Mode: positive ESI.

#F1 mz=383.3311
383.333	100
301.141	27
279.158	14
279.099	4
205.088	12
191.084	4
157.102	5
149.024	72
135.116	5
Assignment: Tentative composition C27H43O+. The call may need more than this one scan. Some main peaks are unassigned, so the spectrum may be mixed. Retention time: 754 s.

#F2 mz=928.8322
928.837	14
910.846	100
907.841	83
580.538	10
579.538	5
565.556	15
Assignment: Tentative composition C59H110NO6+. Some main peaks are unassigned, so the spectrum may be mixed. Retention time: 650 s.

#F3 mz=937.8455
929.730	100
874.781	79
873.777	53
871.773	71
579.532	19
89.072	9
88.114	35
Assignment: Small ions: 89.072 C3H9N2O+, 88.114 C5H14N+. No formula scored well. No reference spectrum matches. Retention time: 651 s.

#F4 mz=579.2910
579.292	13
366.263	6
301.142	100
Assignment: Composition C32H44NaO8+; not identified further. A better scan would help confirm this. Confidence 0.95. Retention time: 588 s.

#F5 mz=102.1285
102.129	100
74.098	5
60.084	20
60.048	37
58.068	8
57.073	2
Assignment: Tentative composition C6H16N+. Retention time: 640 s.

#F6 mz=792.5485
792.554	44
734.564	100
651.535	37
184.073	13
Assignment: Tentative composition C43H80NNaO8P+. Retention time: 725 s.

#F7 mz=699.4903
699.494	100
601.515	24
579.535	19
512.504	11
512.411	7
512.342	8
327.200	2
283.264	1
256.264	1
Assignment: Likely the lipid PA 34:0 (C37H73O8P, [M+Na]+). Confidence 0.76. Retention time: 639 s.
Peak assignments: 699.494 = precursor | 601.515 = C37H70NaO4+ loss of H3PO4 | 579.535 = C35H72NaO4+ | 283.264 = C18H35O2+

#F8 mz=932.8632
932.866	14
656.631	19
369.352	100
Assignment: Tentative composition C59H114NO6+. Retention time: 664 s.
Peak assignments: 932.866 = precursor | 656.631 = C44H82NO2+ | 369.352 = C27H45+

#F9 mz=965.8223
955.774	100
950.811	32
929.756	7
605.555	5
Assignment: Tentative composition C61H109N2O6+. Another ion of the same compound would help confirm this. Some main peaks are unassigned, so the spectrum may be mixed. Retention time: 632 s.

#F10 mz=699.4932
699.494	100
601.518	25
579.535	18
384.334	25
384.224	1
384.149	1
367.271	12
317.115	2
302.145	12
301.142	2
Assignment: Mass differences fit H3PO4 to 601.518. Tentative formulas, best first: C37H73NaO8P+ (94% of fragment height). Top candidate: [M+Na]+ of C37H73O8P. Assuming C37H73NaO8P+: main product ions: 601.518 C37H70NaO4+, 579.535 C35H72NaO4+. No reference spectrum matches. Retention time: 720 s.

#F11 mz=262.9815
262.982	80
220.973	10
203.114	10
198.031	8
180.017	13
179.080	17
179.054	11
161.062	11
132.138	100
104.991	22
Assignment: Mass differences fit C2H2O to 220.973. No formula scored well. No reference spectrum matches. Retention time: 702 s.

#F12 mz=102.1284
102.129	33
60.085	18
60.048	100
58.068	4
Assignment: Tentative composition C6H16N+. Some main peaks are unassigned, so the spectrum may be mixed. Retention time: 991 s.

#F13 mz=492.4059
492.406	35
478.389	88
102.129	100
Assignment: Tentative composition C30H54NO4+. Confidence 0.50. Retention time: 712 s.
Peak assignments: 492.406 = precursor | 478.389 = C29H52NO4+ loss of CH2 | 102.129 = C6H16N+

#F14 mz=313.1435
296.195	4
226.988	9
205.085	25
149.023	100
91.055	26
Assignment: Likely Benzyl butyl phthalate, CCCCOC(=O)c1ccccc1C(=O)OCc1ccccc1 or a close isomer (C19H20O4, [M+H]+). Class: Benzene and substituted derivatives. Confidence 0.79. Retention time: 749 s.
Ranked candidates for C19H20O4 [M+H]+: Benzyl butyl phthalate, CCCCOC(=O)c1ccccc1C(=O)OCc1ccccc1 44% | other 56%
Peak assignments: 205.085 = C12H13O3+ | 149.023 = C8H5O3+ | 91.055 = C7H7+

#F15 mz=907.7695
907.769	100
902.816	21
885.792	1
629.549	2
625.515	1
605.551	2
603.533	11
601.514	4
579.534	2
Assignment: Tentative composition C57H104NaO6+. Retention time: 636 s.

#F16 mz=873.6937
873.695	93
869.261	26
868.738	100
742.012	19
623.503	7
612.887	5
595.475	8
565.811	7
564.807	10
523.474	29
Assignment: Composition C55H94NaO6+; not identified further. Another ion of the same compound would help confirm this. Some main peaks are unassigned, so the spectrum may be mixed. Retention time: 601 s.

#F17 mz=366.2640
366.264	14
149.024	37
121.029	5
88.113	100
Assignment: Tentative composition C21H36NO4+. Class: Benzene and substituted derivatives. Confidence 0.63. Retention time: 596 s.
Peak assignments: 366.264 = precursor | 149.024 = C8H5O3+ | 121.029 = C7H5O2+ | 88.113 = C5H14N+

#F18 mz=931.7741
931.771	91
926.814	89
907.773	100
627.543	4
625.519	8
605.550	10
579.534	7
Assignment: Composition C59H104NaO6+; not identified further. Another ion of the same compound would help confirm this. Retention time: 637 s.

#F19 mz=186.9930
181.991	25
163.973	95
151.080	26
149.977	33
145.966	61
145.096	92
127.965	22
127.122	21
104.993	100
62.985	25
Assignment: No formula scored well. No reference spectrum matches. Retention time: 657 s.

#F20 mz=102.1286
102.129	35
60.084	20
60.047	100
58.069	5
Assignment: Tentative composition C6H16N+. Some main peaks are unassigned, so the spectrum may be mixed. Retention time: 922 s.

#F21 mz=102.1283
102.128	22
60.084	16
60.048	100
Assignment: Tentative composition C6H16N+. Some main peaks are unassigned, so the spectrum may be mixed. Retention time: 782 s.

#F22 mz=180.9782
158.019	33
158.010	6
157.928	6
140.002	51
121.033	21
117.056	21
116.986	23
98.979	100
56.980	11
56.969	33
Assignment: Likely inorganic or metal-containing ion. Confidence 0.80. Retention time: 594 s.

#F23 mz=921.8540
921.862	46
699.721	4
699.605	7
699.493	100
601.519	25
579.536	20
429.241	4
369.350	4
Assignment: Tentative composition C57H113N2O6+. Another ion of the same compound would help confirm this. Retention time: 658 s.

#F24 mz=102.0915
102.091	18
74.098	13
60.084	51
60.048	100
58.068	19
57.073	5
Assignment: Tentative composition C5H12NO+. Retention time: 723 s.

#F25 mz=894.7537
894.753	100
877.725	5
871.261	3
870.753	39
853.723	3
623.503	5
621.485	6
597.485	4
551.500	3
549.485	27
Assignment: Composition C57H100NO6+; not identified further. Class: Glycerolipids. A better scan would help confirm this. Confidence 0.97. Retention time: 603 s.
Peak assignments: 894.753 = precursor | 877.725 = C57H97O6+ loss of NH3 | 623.503 = C41H67O4+ | 621.485 = C41H65O4+ | 597.485 = C39H65O4+ | 549.485 = C35H65O4+

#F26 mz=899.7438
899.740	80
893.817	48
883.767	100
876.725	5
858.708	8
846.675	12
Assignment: Composition C55H104KO6+; not identified further. Another ion of the same compound would help confirm this. Some main peaks are unassigned, so the spectrum may be mixed. Retention time: 647 s.

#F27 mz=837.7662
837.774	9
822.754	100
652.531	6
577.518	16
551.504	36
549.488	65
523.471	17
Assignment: Tentative composition C51H101N2O6+. Another ion of the same compound would help confirm this. Confidence 0.60. Retention time: 617 s.
Peak assignments: 837.774 = precursor | 551.504 = C35H67O4+ | 523.471 = C33H63O4+

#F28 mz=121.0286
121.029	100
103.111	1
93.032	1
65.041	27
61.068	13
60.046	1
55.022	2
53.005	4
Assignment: Small ions: 60.046 C2H6NO+. No formula scored well. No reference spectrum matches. Retention time: 678 s.

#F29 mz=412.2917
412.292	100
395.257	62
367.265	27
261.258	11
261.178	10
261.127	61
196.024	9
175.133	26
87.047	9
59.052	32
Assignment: No formula scored well. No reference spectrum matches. Retention time: 662 s.

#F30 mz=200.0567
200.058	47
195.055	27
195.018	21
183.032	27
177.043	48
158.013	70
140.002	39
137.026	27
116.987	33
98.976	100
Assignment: Likely calcium adduct ion: CaC5H15NO3Na+. Confidence 0.79. Retention time: 701 s.

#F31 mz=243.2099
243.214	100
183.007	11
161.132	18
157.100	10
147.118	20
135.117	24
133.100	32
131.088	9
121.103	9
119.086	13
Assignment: Small ions: 119.086 C9H11+. No formula scored well. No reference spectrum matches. Retention time: 664 s.

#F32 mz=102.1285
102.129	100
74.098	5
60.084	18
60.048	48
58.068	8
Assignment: Tentative composition C6H16N+. Retention time: 599 s.

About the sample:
Sample origin: Mus musculus
Sex: male
Method: QTOF positive mode
Genotype: ABCA1/ABCG1 double knockout, RPE specific (Tyrosinase Cre)
Material: retinal tissue
Time: 1 year old
Project: Metabolomics Workbench ST000681 - GNPS - Retinal tissue knockout to study efflux of cholesterol (AGCA1/G1 double KO - TY and LysM cre)
